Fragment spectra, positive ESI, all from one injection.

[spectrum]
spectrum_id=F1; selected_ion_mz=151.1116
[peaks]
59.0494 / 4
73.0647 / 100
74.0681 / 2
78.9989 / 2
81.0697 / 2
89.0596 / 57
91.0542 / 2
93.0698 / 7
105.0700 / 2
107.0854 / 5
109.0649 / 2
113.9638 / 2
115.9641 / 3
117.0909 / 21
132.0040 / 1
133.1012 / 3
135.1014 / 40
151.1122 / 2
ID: Composition C10H15O+; not identified further. Some main peaks are unassigned, so the spectrum may be mixed. Retention 8.5 min.

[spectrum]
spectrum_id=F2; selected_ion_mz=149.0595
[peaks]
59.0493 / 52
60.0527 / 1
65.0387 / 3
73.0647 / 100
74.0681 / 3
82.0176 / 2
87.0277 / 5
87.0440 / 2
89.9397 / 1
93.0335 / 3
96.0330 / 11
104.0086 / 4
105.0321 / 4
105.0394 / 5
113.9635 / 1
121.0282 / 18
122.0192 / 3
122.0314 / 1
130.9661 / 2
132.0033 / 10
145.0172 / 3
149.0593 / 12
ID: Composition C9H9O2+; not identified further. Retention 8.6 min.

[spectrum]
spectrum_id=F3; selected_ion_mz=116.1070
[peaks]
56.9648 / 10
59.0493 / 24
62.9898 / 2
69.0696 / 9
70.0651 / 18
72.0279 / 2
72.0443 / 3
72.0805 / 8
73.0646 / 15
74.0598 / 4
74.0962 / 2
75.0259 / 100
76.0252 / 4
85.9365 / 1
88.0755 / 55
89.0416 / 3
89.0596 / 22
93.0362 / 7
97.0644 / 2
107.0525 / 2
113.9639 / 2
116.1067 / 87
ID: Composition C6H14NO+; not identified further. Retention 9.0 min.

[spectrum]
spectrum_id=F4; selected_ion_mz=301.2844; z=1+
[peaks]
64.0800 / 1
68.0618 / 1
80.0526 / 1
95.0854 / 2
101.9889 / 1
135.8359 / 2
240.2318 / 100 [C15H30NO+]
241.2355 / 6
286.0469 / 25
287.0499 / 3
ID: [M+H]+ of C17H36N2O2; a weak lead is lauramidopropyl dimethylamine oxide, CCCCCCCCCCCC(=O)NCCC[N+](C)(C)[O-] or something close to it. Retention 9.7 min.
Ranked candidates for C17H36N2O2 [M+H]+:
  lauramidopropyl dimethylamine oxide, CCCCCCCCCCCC(=O)NCCC[N+](C)(C)[O-] (0.58)
  none of these (0.42)

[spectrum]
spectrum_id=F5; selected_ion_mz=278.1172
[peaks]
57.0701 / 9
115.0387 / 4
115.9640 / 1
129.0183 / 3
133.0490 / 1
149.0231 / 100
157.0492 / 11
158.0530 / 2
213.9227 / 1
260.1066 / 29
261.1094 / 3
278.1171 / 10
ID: Precursor loses H2O to 260.1066. Candidate ion formulas, none certain: C10H20N3O4S+ 0.76. Top candidate: [M+H]+ of C10H19N3O4S. Under C10H20N3O4S+: assigned ions: 260.1066 C10H18N3O3S+, 157.0492 C7H9O4+, 149.0231 C8H5O3+, 57.0701 C4H9+. Retention 9.0 min.

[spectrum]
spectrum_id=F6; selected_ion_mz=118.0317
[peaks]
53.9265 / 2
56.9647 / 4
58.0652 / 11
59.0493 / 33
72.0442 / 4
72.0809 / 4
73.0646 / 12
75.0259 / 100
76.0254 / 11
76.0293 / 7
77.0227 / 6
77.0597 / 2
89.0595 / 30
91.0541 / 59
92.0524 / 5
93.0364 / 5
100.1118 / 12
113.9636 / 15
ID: Reads as aluminium adduct ion (AlC2H7N2O2+). Retention 8.6 min.

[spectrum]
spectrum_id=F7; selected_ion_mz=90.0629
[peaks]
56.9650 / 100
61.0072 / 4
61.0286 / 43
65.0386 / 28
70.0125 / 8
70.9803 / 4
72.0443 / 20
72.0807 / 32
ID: Ion formula probably C4H9O2+. The selected precursor is its M+1 isotope peak. Retention 9.0 min.

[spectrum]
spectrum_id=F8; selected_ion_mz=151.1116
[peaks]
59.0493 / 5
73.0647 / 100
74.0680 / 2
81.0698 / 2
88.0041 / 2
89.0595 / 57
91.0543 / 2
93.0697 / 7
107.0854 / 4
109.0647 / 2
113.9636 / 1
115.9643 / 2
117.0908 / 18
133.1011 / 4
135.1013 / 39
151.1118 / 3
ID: Composition C10H15O+; not identified further. Some main peaks are unassigned, so the spectrum may be mixed. Retention 9.2 min.

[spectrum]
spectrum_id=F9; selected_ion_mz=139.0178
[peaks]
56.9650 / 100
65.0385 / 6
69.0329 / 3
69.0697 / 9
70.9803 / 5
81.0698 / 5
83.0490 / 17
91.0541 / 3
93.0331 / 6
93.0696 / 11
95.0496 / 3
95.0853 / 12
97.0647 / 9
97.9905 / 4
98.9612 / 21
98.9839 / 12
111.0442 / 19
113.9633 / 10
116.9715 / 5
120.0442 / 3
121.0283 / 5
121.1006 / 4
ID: Fragments with one fitting formula: 65.0385 C5H5+. Retention 9.3 min.

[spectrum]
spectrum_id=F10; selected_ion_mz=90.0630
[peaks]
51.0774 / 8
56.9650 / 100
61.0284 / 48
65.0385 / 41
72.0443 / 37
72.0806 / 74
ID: Ion formula probably C4H9O2+. The selected precursor is its M+1 isotope peak. Retention 9.3 min.

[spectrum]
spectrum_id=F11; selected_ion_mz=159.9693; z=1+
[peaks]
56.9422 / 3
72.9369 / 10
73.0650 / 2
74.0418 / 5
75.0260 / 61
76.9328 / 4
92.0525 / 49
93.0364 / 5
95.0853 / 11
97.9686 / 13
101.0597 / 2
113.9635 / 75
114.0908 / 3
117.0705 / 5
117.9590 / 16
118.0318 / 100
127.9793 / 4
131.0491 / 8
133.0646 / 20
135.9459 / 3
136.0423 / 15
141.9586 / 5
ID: Likely inorganic or metal-containing ion. Retention 9.2 min.

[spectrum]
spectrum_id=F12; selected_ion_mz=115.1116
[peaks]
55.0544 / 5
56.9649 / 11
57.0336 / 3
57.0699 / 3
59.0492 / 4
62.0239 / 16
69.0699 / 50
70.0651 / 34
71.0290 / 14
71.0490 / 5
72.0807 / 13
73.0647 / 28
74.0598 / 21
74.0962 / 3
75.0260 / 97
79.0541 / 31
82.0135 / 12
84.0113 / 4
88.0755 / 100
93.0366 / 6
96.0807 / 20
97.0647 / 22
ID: Precursor loses C3H6 to 73.0647, C2H6O to 69.0699. Fragments with one fitting formula: 72.0807 C4H10N+, 70.0651 C4H8N+, 69.0699 C5H9+. Possible markers: 70.0651 (proline immonium). Retention 9.2 min.

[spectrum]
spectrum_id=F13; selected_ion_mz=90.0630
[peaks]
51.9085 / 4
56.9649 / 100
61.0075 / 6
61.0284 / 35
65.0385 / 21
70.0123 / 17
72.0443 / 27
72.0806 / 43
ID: Ion formula probably C4H9O2+. The selected precursor is its M+1 isotope peak. Retention 8.6 min.

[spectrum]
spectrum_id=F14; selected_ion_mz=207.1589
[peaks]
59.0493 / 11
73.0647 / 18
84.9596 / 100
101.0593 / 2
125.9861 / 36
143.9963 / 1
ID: C10H23O4+; most likely C10H22O4 as [M+H]+. No structure assigned. Some main peaks are unassigned, so the spectrum may be mixed. Retention 9.0 min.

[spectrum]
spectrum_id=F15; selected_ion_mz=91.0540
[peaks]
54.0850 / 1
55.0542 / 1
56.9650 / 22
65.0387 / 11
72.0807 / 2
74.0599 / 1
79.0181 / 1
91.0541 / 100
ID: Fragments with one fitting formula: 65.0387 C5H5+. Retention 8.6 min.

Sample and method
Organisms in the study include: Aspergillaceae sp., Meruliaceae sp.
Acquired on: Q Exactive Plus
Extract: 50/50 methanol/water
Material: unwetted wood shavings
Dataset: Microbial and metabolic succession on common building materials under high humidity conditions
Tags: metabolomics, built environment, wood
